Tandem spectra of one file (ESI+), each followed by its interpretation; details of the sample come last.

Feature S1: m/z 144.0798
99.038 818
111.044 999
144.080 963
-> Best ion formula, uncertain: C10H10N+. May be an in-source fragment. Observed at 124 s.

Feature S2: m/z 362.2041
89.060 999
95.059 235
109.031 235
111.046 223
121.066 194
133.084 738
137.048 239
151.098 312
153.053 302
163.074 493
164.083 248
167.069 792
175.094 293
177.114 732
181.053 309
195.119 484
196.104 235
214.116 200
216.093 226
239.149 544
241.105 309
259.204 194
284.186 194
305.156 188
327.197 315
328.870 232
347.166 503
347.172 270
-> Fragments with one fitting formula: 89.060 C4H9O2+. Commonly read as 89.060 (polyethylene glycol unit), though other structures fit. Observed at 175 s.

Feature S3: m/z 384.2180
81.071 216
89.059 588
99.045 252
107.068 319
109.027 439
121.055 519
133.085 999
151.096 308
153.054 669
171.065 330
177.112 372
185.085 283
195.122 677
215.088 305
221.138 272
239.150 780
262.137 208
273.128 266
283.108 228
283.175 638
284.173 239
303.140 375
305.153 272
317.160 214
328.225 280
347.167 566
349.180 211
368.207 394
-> Mass differences fit H2O + NH3 to 349.180. Fragments with one fitting formula: 99.045 C5H7O2+, 89.059 C4H9O2+, 81.071 C6H9+. Commonly read as 89.059 (polyethylene glycol unit), though other structures fit. Observed at 178 s.

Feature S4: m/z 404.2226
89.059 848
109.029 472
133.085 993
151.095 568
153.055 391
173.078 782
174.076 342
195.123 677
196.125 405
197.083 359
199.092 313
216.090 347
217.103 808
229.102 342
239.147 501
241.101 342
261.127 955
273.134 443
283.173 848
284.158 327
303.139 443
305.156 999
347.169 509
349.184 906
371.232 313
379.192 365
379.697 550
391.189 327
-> Fragments with one fitting formula: 89.059 C4H9O2+. Commonly read as 89.059 (polyethylene glycol unit), though other structures fit. Observed at 180 s.

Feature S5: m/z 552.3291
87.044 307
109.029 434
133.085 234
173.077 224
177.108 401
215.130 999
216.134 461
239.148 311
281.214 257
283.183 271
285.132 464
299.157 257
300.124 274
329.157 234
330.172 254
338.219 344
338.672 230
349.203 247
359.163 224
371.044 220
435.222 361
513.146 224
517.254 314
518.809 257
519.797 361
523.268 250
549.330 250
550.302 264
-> Fragments with one fitting formula: 87.044 C4H7O2+. Observed at 242 s.

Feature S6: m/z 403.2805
96.966 33
124.090 33
149.096 31
173.113 33
175.036 32
178.072 32
179.102 35
181.143 33
213.137 44 C14H17N2+
221.113 50 C8H17N2O5+
226.216 999 C14H28NO+
227.219 364
228.221 50
231.130 29
241.229 31
247.134 35
266.114 35
271.243 78
283.094 31
284.223 86 C16H30NO3+
286.227 32
289.215 29
333.181 41
365.167 28
385.254 33
389.178 37
401.235 35
403.276 135 C20H39N2O6+ (precursor)
-> [M+H]+ of C20H38N2O6; a weak lead is CCCCCCCCCCCC(=O)NCCN(CCOCC(=O)O)CC(=O)O or something close to it. Observed at 277 s.
Possible structures for C20H38N2O6 [M+H]+ (probability): CCCCCCCCCCCC(=O)NCCN(CCOCC(=O)O)CC(=O)O, p=0.69; not listed, p=0.31

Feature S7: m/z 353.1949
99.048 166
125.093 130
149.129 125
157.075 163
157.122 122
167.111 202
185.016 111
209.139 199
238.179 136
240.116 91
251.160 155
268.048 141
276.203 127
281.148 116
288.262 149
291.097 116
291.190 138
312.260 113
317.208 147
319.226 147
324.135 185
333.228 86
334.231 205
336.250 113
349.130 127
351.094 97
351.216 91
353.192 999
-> Best ion formula, uncertain: C19H29O6+. This spectrum alone may not be enough to confirm it. Some main peaks are unassigned, so the spectrum may be mixed. Observed at 292 s.

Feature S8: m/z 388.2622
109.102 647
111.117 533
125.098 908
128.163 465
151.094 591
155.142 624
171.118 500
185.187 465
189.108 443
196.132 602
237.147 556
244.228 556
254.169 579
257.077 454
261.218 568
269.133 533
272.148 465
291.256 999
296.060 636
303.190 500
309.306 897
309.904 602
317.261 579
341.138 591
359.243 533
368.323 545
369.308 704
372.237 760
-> Fragments with one fitting formula: 111.117 C8H15+, 109.102 C8H13+. Observed at 331 s.

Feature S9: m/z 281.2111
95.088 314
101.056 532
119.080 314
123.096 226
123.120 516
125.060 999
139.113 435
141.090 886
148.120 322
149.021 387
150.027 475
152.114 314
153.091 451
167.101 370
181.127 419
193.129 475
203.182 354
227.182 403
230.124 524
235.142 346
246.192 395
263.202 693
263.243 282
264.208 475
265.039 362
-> Best ion formula, uncertain: C17H29O3+. Some main peaks are unassigned, so the spectrum may be mixed. Observed at 352 s.

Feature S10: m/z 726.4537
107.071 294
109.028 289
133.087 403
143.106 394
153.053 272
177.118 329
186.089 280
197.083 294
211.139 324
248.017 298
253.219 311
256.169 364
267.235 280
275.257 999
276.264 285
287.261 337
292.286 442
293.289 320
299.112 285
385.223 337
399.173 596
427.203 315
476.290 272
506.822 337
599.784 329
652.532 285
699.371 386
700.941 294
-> Best ion formula, uncertain: C32H72NO12S2+. Another ion of the same compound would help confirm this. Observed at 372 s.

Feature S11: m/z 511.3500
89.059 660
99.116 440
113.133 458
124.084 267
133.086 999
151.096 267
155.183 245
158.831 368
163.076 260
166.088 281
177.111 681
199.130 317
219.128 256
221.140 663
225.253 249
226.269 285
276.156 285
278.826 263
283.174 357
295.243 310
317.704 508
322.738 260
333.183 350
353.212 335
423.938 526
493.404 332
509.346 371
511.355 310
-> Fragments with one fitting formula: 113.133 C8H17+, 99.116 C7H15+, 89.059 C4H9O2+. Commonly read as 89.059 (polyethylene glycol unit), though other structures fit. Observed at 465 s.

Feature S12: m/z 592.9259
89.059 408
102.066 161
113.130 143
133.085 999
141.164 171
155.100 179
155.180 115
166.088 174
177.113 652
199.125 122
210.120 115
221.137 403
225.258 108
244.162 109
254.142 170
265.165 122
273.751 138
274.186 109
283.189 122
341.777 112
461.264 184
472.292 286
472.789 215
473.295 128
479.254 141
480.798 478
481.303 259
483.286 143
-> Fragments with one fitting formula: 155.180 C11H23+, 141.164 C10H21+, 89.059 C4H9O2+. Commonly read as 89.059 (polyethylene glycol unit), though other structures fit. Observed at 472 s.

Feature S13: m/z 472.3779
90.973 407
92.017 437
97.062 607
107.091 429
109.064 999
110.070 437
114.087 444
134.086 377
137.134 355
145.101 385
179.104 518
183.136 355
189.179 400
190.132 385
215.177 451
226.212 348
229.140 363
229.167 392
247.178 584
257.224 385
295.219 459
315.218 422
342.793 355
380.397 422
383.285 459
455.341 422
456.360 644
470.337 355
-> Best ion formula, uncertain: C30H50NO3+. Some main peaks are unassigned, so the spectrum may be mixed. Observed at 526 s.

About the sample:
Organism or sample type: Homo sapiens
Acquired on: maXis
Material: skin swab, Face
Method: C18 positive ESI, maXis Q-TOF
Treatment: personal products resumed
Clinical group: healthy
Time: week 9
Data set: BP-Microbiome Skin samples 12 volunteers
